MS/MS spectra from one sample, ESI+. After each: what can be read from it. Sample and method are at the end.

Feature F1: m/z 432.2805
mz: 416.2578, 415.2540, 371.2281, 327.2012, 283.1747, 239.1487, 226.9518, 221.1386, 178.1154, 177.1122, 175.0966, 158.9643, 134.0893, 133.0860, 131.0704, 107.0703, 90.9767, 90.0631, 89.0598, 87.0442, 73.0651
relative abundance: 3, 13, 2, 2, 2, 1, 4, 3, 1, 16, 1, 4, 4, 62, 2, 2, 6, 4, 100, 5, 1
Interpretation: [M+NH4]+ of C18H38O10, probably Nonaethylene glycol, OCCOCCOCCOCCOCCOCCOCCOCCOCCO. Class: Organooxygen compounds. tR 433 s.
Assigned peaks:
87.0442 C4H7O2+
89.0598 C4H9O2+
415.2540 C18H39O10+ (NH3 lost)
Ranked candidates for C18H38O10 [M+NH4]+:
87% Nonaethylene glycol, OCCOCCOCCOCCOCCOCCOCCOCCOCCO
13% none of these

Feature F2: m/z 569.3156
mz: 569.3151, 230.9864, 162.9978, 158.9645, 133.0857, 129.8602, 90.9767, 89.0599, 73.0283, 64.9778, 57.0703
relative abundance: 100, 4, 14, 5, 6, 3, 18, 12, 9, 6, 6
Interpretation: Tentative composition C24H50NaO13+. This ion alone may not settle the call. tR 434 s.

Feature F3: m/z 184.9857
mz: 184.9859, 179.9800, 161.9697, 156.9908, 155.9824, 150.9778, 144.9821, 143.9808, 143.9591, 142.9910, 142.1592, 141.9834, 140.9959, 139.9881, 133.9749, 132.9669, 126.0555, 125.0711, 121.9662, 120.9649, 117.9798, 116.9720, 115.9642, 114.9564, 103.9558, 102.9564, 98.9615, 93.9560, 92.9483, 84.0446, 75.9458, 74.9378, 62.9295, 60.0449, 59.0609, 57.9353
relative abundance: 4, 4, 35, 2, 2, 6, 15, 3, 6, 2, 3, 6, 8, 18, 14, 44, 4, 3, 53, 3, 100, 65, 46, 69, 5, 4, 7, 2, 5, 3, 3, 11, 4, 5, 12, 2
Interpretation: Reads as inorganic or metal-containing ion. tR 435 s.

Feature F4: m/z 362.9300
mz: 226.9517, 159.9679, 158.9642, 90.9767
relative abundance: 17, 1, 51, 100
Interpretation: Likely salt cluster ion: C2H9O10SNa6+. tR 437 s.

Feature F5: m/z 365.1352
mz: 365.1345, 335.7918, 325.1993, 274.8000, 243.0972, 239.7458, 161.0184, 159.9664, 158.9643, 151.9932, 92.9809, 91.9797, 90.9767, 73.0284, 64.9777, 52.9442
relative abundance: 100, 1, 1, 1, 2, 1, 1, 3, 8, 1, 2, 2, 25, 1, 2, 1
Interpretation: Composition C20H22NaO5+; not identified further. This ion alone may not settle the call. tR 439 s.

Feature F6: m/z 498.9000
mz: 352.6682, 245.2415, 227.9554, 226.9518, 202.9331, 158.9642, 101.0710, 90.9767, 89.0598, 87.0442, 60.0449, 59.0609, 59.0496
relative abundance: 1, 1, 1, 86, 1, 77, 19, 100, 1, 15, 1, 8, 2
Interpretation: Likely salt cluster ion: C7H3O10F6Na6+. tR 445 s.

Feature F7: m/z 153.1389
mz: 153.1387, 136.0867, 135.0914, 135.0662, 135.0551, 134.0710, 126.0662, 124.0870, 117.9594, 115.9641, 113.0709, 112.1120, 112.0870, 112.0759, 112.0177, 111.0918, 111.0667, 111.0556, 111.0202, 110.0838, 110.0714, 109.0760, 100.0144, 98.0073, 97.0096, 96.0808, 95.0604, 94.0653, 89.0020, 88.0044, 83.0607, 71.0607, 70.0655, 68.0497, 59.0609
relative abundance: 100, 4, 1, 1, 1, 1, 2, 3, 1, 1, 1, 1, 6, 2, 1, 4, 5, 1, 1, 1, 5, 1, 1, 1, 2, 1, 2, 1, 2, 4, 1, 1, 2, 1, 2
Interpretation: Tentative composition C9H17N2+. This scan alone may not settle the call. tR 445 s.

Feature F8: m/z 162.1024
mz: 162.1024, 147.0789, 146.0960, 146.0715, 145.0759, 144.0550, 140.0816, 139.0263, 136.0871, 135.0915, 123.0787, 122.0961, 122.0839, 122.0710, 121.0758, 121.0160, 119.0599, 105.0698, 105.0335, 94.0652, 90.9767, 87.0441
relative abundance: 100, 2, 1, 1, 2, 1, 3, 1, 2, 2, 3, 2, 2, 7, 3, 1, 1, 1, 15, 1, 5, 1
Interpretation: C9H12N3+; most likely C9H11N3 as [M+H]+. No structure assigned. tR 449 s.
Assigned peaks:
121.0758 C7H9N2+ (C2H3N lost)
122.0710 C6H8N3+ (C3H4 lost)
122.0839 C7H10N2+•
122.0961 C8H12N+ (CN2 lost)
123.0787 C6H9N3+•
135.0915 C8H11N2+ (HCN lost)
136.0871 C7H10N3+ (C2H2 lost)
145.0759 C9H9N2+ (NH3 lost)
147.0789 C8H9N3+•
162.1024 precursor

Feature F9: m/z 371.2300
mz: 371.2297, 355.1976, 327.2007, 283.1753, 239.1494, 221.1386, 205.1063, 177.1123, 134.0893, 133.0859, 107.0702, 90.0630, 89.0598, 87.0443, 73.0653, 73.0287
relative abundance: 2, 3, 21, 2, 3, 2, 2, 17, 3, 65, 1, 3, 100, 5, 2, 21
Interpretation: Tentatively Octaethylene glycol, OCCOCCOCCOCCOCCOCCOCCOCCO (C16H34O9, [M+H]+). tR 449 s.
Assigned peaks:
73.0287 C3H5O2+
87.0443 C4H7O2+
89.0598 C4H9O2+
327.2007 C14H31O8+ (C2H4O lost)
371.2297 precursor
Ranked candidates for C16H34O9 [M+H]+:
66% Octaethylene glycol, OCCOCCOCCOCCOCCOCCOCCOCCO
34% none of these

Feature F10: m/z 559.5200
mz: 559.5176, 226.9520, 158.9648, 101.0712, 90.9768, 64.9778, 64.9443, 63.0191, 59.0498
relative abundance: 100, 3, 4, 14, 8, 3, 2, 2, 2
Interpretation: Reads as inorganic or metal-containing ion. tR 450 s.

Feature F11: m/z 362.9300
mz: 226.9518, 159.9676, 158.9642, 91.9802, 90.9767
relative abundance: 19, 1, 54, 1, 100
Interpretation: Likely salt cluster ion: C2H9O10SNa6+. tR 451 s.

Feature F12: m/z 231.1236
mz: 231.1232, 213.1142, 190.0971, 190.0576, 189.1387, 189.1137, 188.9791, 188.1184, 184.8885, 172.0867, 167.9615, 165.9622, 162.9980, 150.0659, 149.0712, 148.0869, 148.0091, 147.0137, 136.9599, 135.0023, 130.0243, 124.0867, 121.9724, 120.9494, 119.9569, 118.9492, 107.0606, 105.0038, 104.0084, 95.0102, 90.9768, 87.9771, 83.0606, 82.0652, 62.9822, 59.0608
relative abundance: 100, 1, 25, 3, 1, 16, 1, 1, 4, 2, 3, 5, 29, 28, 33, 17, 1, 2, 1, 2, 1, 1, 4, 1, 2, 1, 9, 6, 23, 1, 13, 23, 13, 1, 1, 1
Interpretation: Composition C12H15N4O+; not identified further. This scan alone may not settle the call. tR 453 s.
Assigned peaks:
83.0606 C4H7N2+
107.0606 C6H7N2+
148.0869 C8H10N3+ (C4H5NO lost)
149.0712 C8H9N2O+ (C4H6N2 lost)
150.0659 C7H8N3O+ (C5H7N lost)
172.0867 C10H10N3+ (C2H5NO lost)
189.1137 C10H13N4+ (C2H2O lost)
190.0971 C10H12N3O+ (C2H3N lost)
231.1232 precursor

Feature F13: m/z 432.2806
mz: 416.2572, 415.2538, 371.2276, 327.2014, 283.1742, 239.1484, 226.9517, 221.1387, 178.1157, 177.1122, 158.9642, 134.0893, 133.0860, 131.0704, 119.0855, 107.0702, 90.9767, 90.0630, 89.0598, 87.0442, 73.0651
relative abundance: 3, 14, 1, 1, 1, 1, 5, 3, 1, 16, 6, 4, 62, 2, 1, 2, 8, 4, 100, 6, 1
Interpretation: [M+NH4]+ of C18H38O10, probably Nonaethylene glycol, OCCOCCOCCOCCOCCOCCOCCOCCOCCO. Class: Organooxygen compounds. tR 455 s.
Assigned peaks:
87.0442 C4H7O2+
89.0598 C4H9O2+
415.2538 C18H39O10+ (NH3 lost)
Ranked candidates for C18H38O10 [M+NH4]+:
87% Nonaethylene glycol, OCCOCCOCCOCCOCCOCCOCCOCCOCCO
13% none of these

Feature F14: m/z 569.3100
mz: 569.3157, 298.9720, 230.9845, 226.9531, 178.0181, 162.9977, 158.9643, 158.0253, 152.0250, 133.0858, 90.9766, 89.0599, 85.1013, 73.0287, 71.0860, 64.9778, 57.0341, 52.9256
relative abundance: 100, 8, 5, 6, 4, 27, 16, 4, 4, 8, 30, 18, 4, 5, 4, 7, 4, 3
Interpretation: Tentative composition C24H50NaO13+. This ion alone may not settle the call. tR 457 s.

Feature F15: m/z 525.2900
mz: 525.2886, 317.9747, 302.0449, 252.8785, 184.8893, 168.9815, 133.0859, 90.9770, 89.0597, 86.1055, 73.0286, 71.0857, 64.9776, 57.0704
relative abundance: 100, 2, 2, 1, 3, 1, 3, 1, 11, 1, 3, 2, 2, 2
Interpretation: [M+Na]+ of C22H46O12, probably undecaethylene glycol, OCCOCCOCCOCCOCCOCCOCCOCCOCCOCCOCCO. Class: Organooxygen compounds. This ion alone may not settle the call. tR 457 s.
Assigned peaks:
57.0704 C4H9+
71.0857 C5H11+
73.0286 C3H5O2+
89.0597 C4H9O2+
525.2886 precursor

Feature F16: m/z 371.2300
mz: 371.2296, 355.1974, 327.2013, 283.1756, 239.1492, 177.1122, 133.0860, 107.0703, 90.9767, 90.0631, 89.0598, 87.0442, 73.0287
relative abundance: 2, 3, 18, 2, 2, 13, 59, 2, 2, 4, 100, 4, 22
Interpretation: Tentatively Octaethylene glycol, OCCOCCOCCOCCOCCOCCOCCOCCO (C16H34O9, [M+H]+). tR 460 s.
Assigned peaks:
73.0287 C3H5O2+
87.0442 C4H7O2+
89.0598 C4H9O2+
327.2013 C14H31O8+ (C2H4O lost)
371.2296 precursor
Ranked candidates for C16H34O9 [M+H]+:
66% Octaethylene glycol, OCCOCCOCCOCCOCCOCCOCCOCCO
34% none of these

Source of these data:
Sample origin: Homo sapiens
Instrument: Q Exactive
Study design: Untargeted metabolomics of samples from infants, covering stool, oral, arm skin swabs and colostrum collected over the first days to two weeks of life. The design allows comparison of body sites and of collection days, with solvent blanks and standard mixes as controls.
Run details: extract: ethanol-water (9:1); method: C18 reverse phase, positive ESI, Q Exactive; material: feces
MassIVE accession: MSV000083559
